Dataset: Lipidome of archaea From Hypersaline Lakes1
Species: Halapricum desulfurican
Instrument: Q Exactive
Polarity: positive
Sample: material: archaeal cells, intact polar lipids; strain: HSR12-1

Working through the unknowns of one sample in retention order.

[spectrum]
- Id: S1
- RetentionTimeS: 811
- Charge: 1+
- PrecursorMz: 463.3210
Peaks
(187.076, 100) = C12H11O2+
(463.321, 53) = C31H43O3+ precursor
(445.311, 33)
(225.091, 32) = C15H13O2+
(259.243, 31) = C19H31+
(271.242, 17)
(323.201, 15)
(95.086, 13) = C7H11+
(147.117, 12) = C11H15+
(211.075, 12)
(231.211, 11) = C17H27+
(81.071, 11) = C6H9+
(265.123, 11) = C18H17O2+
(121.102, 11) = C9H13+
(319.170, 9)
(83.086, 9) = C6H11+
(289.253, 8)
(69.071, 7) = C5H9+
Assignment: Ion formula probably C31H43O3+.

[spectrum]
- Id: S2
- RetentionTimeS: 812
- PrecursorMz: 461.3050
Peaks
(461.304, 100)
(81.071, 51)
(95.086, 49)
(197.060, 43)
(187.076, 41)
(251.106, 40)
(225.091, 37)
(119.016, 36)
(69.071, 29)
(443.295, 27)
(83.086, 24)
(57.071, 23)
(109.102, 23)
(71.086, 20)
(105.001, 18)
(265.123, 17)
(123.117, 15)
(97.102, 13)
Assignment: Neutral losses: H2O to 443.295. Ranked ion formulas (unconfirmed): C23H45N2O5S+ (score 0.72, explains 86%). Top candidate: [M+H]+ of C23H44N2O5S. Assuming C23H45N2O5S+: fragments: 443.295 C23H43N2O4S+, 265.123 C10H21N2O4S+, 251.106 C9H19N2O4S+, 187.076 C12H11O2+, 123.117 C9H15+, 119.016 C4H7O2S+, 109.102 C8H13+, 105.001 C3H5O2S+, 97.102 C7H13+, 95.086 C7H11+, 83.086 C6H11+, 81.071 C6H9+, 71.086 C5H11+, 69.071 C5H9+, 57.071 C4H9+.

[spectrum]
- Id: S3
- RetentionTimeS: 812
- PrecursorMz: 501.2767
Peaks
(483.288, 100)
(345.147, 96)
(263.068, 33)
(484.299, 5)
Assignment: Ion formula probably C31H42KO3+. This ion alone may not settle the call. Some main peaks are unassigned, so the spectrum may be mixed.

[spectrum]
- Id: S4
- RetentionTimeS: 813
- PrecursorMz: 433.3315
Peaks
(71.086, 100) = C5H11+
(85.102, 86) = C6H13+
(149.023, 61) = C8H5O3+
(57.071, 52) = C4H9+
(127.148, 11) = C9H19+
(422.480, 6)
(99.118, 6) = C7H15+
(167.034, 6) = C8H7O4+
(242.839, 6)
(225.166, 5)
(120.152, 5)
(83.086, 5) = C6H11+
Assignment: Ion C27H45O4+, likely [M+H]+ of C27H44O4; structure open.
Chance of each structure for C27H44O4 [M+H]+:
- CC(C)CCCCCCCOC(=O)c1ccccc1C(=O)OCCCCCCC(C)C: 0.14
- 2-O-decyl 1-O-nonyl benzene-1,2-dicarboxylate, CCCCCCCCCCOC(=O)c1ccccc1C(=O)OCCCCCCCCC: 0.09
- other: 0.77

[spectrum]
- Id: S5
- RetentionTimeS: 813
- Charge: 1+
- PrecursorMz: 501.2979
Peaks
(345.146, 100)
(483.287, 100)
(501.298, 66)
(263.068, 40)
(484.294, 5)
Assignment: Ion formula probably C31H42NaO4+. This ion alone may not settle the call.

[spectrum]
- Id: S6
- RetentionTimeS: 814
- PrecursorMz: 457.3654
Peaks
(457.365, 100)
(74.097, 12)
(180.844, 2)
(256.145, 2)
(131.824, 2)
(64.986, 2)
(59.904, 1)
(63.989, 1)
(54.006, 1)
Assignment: Fragments with one fitting formula: 74.097 C4H12N+.

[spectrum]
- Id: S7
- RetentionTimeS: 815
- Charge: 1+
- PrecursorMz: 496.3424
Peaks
(197.060, 100) = C13H9O2+
(445.311, 70)
(83.086, 65) = C6H11+
(251.107, 64)
(95.086, 57) = C7H11+
(81.071, 55) = C6H9+
(187.076, 49) = C12H11O2+
(69.071, 41) = C5H9+
(239.107, 41) = C16H15O2+
(109.102, 39) = C8H13+
(97.102, 39) = C7H13+
(265.123, 29) = C18H17O2+
(225.091, 26) = C15H13O2+
(57.071, 25) = C4H9+
(55.055, 22) = C4H7+
(215.071, 20) = C13H11O3+
(121.102, 19) = C9H13+
(111.117, 18) = C8H15+
Assignment: Ion formula probably C31H46NO4+.

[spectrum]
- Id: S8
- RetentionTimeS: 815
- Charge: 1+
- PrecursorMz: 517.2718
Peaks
(361.122, 100) = C21H22KO3+
(517.271, 94) = C31H42KO4+ precursor
(279.042, 29)
(499.262, 10)
(500.270, 9)
(63.968, 6)
(200.966, 6)
Assignment: Ion formula probably C31H42KO4+. This ion alone may not settle the call.
